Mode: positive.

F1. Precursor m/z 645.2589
abundant: m/z 409.2366	427.2470	428.2505	445.2585	446.2576	505.2802	506.2834	565.3047 [C30H45O10+ loss of SO3]
less abundant: m/z 141.0901 [C8H13O2+]	145.1025	157.1006 [C12H13+]	159.1185 [C9H19S+]	169.1003 [C13H13+]	171.1171 [C13H15+]	193.0963	229.1551	357.2060	357.2455 [C20H37O3S+]	363.2310 [C25H31O2+]	365.2479	367.2328	381.2441	383.2622	385.2347 [C24H33O4+]	391.2326	397.2357 [C25H33O4+]	399.2552	400.2564	403.2422 [C28H35S+]	410.2419	415.2460	463.2711	487.2667 [C28H39O7+ loss of C2H6O6S]	525.2241	543.2267	585.2354 [C28H41O11S+ loss of C2H4O2]
Likely formula C30H44O13S ([M+H]+, ion C30H45O13S+). Estimated probability 0.80. Eluted at 3.2 min.

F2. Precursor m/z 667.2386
abundant: m/z 545.2753 [C28H42NaO9+ loss of C2H2O4S]	569.2712 [C30H42NaO9+ loss of H2O4S]	570.2708	587.2842 [C30H44NaO10+ loss of SO3]	588.2843
less abundant: m/z 116.9337	145.0967	159.1215 [C9H19S+]	207.0657 [C11H11O4+]	210.9666 [C6H4NaO5S+]	274.0808	349.2424 [C18H37O4S+]	396.0128	423.2494	438.4437	446.2700	449.2315	465.2626	467.2501	481.2650	509.2577	509.5126	527.2670	528.2606	529.2702	546.2646	559.2850 [C29H44NaO9+ loss of CO4S]	581.1559	587.0209	588.1869	605.3007	610.2877	622.0236	638.2632	664.1896	665.2430
Likely formula C30H44O13S ([M+Na]+, ion C30H44NaO13S+). Another ion of the same compound would help confirm this. Estimated probability 0.71. Eluted at 3.2 min.

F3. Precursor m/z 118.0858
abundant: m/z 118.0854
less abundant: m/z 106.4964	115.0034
Tentative composition C5H12NO2+. A better scan would help confirm this. Eluted at 3.2 min.

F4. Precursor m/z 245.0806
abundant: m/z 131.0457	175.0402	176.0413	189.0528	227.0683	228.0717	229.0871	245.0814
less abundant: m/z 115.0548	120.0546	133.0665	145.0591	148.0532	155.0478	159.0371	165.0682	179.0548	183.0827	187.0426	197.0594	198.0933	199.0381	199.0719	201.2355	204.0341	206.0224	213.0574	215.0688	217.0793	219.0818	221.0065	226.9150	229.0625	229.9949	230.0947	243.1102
Composition C14H13O4+; not identified further. Eluted at 3.3 min.

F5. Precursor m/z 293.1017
abundant: m/z 221.0457 [C11H9O5+ loss of C4H8O]	233.0820 [C13H13O4+ loss of C2H4O2]	293.1052
less abundant: m/z 97.9890	119.0455	121.0618	154.9933	180.0484	202.9980	204.0404	205.0531	206.0905	209.1169 [C12H17O3+ loss of C3O3]	218.0567	222.0505	234.0858	245.0869	256.1332	259.0977	270.1147	275.0937	277.1085	279.9022	280.9967
low abundance: m/z 161.1254	171.9752	174.9859	175.0407	184.0854	214.0616	217.0308	252.9445	253.1458	255.9375	269.0733	273.0980
Tentative composition C15H17O6+. Estimated probability 0.84. Eluted at 3.3 min.

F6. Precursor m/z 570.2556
abundant: m/z 176.0693 [C10H10NO2+]	188.0686	244.1323 [C15H18NO2+]	262.1435 [C15H20NO3+]
less abundant: m/z 85.0286 [C4H5O2+]	147.0615	148.0734	160.0740	174.0520	192.0644 [C10H10NO3+]	198.0884	199.0770	207.0676	226.1223 [C15H16NO+]	237.0221 [C7H9O9+]	245.1407	263.1440	264.1035 [C17H14NO2+]	294.0954 [C14H16NO6+]	313.1316	337.1076	353.0616	398.9623	424.1899	425.1993	447.1372	451.1704 [C26H27O7+ loss of CH13NO5]	468.9890	489.1932 [C22H33O12+ loss of C5H7N]	525.2031
low abundance: m/z 101.0709	254.9834	275.9774	279.0375	394.1802	408.1922
Likely formula C27H39NO12 ([M+H]+, ion C27H40NO12+). Estimated probability 0.90. Eluted at 3.3 min.

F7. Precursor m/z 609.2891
abundant: m/z 207.0651 [C11H11O4+]	379.2256 [C25H31O3+]	401.2288 [C24H33O5+]	425.2299 [C26H33O5+ loss of C5H12O7]	453.2271	471.2355 [C27H35O7+ loss of C4H10O5]	472.2277	489.2466 [C27H37O8+ loss of C4H8O4]	490.2559	549.2620	607.2187
less abundant: m/z 128.0645	157.1134	171.1134	185.0807 [C9H13O4+]	195.1005 [C11H15O3+]	207.1003 [C12H15O3+]	221.1096	242.1160	252.1494	265.1465	271.1418	289.1506	318.1769	337.7053	365.1333	397.2301	407.2176	427.2629 [C30H35O2+ loss of CH10O10]	443.2478 [C19H39O11+ loss of C12H6O]	459.2057	462.2569	491.2647 [C27H39O8+ loss of C4H6O4]	507.2631 [C27H39O9+ loss of C4H6O3]	519.2688	607.2823
Tentative composition C31H45O12+. A better scan would help confirm this. Estimated probability 0.80. Eluted at 3.4 min.

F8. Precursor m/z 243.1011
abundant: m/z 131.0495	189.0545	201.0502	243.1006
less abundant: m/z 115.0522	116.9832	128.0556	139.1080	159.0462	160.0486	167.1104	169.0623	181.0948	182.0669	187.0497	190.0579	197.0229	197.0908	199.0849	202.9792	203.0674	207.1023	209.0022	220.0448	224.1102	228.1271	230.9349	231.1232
Tentative composition C15H15O3+. Eluted at 3.4 min.

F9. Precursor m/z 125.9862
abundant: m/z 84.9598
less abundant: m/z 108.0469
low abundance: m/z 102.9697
Probably not a sample metabolite as such: calcium adduct ion, CaC3H4NO2+. Estimated probability 0.65. Eluted at 3.4 min.

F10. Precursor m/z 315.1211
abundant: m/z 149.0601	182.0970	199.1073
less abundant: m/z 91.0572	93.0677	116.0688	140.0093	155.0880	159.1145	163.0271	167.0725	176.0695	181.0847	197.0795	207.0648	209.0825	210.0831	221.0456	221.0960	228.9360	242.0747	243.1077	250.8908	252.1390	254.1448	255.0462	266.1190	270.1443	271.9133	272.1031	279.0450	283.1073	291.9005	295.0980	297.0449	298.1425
Tentative composition C18H19O5+. A better scan would help confirm this. Eluted at 3.4 min.

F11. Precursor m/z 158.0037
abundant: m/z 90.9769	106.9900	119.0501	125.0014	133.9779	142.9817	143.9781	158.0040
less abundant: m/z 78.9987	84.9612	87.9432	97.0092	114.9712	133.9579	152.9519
Likely inorganic or metal-containing ion. A better scan would help confirm this. Estimated probability 0.67. Eluted at 3.5 min.

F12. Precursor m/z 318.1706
abundant: m/z 158.0594 [C10H8NO+ loss of C8H16O3]	212.1066 [C14H14NO+ loss of C4H10O3]
less abundant: m/z 84.9573	87.0080 [C3H3O3+]	95.0887	143.0610	144.0843	149.0620	150.0594	154.0684	157.0531	168.0792 [C12H10N+ loss of C6H14O4]	170.0548	171.0153	172.1087	186.0553 [C11H8NO2+ loss of C7H16O2]	186.1241	194.0981	200.1007	202.0733	228.1084	229.0463	230.1224	239.0252	241.0989	260.1031	260.9148	265.1063	275.0401	277.0583	280.1386	282.1494 [C18H20NO2+ loss of 2 H2O]	300.1566 [C18H22NO3+ loss of H2O]	301.1585	316.1110	318.1693 [precursor]
Tentative composition C18H24NO4+. Estimated probability 0.88. Eluted at 3.5 min.

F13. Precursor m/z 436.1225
abundant: m/z 167.0707 [C9H11O3+]	274.0701 [C14H12NO5+ loss of C6H10O5]	275.0752	423.1381	436.1209 [precursor]
less abundant: m/z 145.0605	146.0680	176.0474	200.1002	205.0843 [C12H13O3+]	207.0694	212.0638	217.0846 [C13H13O3+]	235.2297	240.0929	265.1088	266.1112	267.0528	273.0122	276.0784	277.9272	296.0728	305.9848	315.0894	326.1198	328.8611	352.8660	356.0670	365.8752	367.8006	374.1005	377.9890	399.4289	408.0670	414.1316	415.1255
Likely formula C20H21NO10 ([M+H]+, ion C20H22NO10+). A better scan would help confirm this. Estimated probability 0.86. Eluted at 3.5 min.

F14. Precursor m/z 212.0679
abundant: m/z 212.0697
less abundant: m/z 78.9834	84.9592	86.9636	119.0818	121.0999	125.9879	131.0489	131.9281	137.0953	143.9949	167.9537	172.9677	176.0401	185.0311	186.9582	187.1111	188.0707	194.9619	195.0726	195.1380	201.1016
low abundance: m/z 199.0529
Tentative composition C11H11NNaO2+. Another ion of the same compound would help confirm this. Eluted at 3.5 min.

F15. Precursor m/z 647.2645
abundant: m/z 376.6707	377.1667 [C13H29O12+]	497.2489	525.2410 [C28H38NaO8+ loss of C3H6O5]	543.2630 [C30H39O9+ loss of CH5NaO4]	647.2690 [precursor]
less abundant: m/z 258.0762	279.2131	337.1144 [C13H21O10+]	340.6613	354.6681	355.6553	360.9875	369.1665	383.2060	391.1974 [C18H31O9+]	423.1108	423.2044 [C22H31O8+]	437.2195 [C23H33O8+]	465.2164	471.2243 [C23H35O10+ loss of C8H9NaO3]	481.2523 [C27H38NaO6+ loss of C4H6O7]	482.2557	483.2357	490.6532	498.2457	529.5801	567.2641	568.2438	571.6594	587.2405 [C29H40NaO11+ loss of C2H4O2]	601.2686	626.5347	629.2631	630.2753
low abundance: m/z 161.1129
Tentative composition C31H44NaO13+. A better scan would help confirm this. Estimated probability 0.81. Eluted at 3.6 min.

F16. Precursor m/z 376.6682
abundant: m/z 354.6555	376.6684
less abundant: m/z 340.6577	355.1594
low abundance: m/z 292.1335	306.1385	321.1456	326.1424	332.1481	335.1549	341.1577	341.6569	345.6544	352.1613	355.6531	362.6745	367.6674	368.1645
Likely inorganic or metal-containing ion. A better scan would help confirm this. Estimated probability 0.78. Eluted at 3.6 min.

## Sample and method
Sample origin: Citrus sinensis
Instrument: maXis 4G
Preparation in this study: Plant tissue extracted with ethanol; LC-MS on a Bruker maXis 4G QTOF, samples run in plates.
Run details: material: Roots; strain: Hamlin
Dataset: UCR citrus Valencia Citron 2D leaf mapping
